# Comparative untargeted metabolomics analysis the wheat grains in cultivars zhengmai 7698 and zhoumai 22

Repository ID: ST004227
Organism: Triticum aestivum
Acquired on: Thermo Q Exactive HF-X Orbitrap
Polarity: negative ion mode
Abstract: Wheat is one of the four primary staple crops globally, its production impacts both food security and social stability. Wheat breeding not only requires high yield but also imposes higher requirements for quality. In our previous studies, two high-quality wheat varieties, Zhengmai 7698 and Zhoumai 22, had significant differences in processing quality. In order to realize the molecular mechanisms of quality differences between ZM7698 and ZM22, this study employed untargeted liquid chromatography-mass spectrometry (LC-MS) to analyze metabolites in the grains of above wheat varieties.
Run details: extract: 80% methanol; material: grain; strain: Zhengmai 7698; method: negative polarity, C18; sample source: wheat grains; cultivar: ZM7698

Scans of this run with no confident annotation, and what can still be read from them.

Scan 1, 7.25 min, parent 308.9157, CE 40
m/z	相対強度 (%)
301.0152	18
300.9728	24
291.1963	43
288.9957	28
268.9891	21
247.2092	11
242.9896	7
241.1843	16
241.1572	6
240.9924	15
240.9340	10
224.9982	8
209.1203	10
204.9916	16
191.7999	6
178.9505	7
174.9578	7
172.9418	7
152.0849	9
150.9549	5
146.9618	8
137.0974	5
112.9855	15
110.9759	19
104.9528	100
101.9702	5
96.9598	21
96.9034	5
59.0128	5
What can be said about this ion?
Likely inorganic or metal-containing ion. The spectrum may be mixed.

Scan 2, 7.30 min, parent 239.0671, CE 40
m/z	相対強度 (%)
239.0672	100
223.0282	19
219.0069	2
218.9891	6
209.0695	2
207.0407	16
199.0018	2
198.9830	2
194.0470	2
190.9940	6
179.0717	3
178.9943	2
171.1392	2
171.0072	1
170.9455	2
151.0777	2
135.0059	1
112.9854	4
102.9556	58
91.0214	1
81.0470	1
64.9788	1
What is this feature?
Best ion formula, uncertain: C10H11N2O5-. The spectrum may be mixed.

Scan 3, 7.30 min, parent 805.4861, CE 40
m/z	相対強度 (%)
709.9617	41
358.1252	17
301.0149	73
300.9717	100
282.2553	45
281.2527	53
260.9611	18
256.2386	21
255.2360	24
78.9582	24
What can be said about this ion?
Best ion formula, uncertain: C41H74O13P-. Some main peaks are unassigned, so the spectrum may be mixed. The spectrum may be mixed.

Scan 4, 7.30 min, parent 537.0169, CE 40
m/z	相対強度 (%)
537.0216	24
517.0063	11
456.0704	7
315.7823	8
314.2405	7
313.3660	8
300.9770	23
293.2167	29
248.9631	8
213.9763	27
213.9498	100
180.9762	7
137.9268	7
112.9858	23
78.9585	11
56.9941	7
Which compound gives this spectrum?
Likely inorganic or metal-containing ion. The spectrum may be mixed.

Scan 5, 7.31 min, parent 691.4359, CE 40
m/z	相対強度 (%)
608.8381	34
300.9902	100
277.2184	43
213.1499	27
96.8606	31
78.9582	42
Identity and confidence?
Best ion formula, uncertain: C39H64O8P-. This scan alone may not settle the call.

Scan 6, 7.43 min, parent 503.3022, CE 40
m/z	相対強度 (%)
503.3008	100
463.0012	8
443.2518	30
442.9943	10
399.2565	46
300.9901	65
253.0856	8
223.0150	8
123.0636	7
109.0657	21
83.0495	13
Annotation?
No annotation.

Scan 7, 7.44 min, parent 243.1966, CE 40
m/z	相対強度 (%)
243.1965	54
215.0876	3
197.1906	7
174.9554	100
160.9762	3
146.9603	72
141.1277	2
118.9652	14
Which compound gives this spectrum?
Likely inorganic or metal-containing ion. The spectrum may be mixed.

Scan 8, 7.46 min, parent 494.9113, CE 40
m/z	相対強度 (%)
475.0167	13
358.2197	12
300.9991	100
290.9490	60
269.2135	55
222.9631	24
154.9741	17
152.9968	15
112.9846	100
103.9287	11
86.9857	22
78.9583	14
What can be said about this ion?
Likely inorganic or metal-containing ion. This scan alone may not settle the call. The spectrum may be mixed.
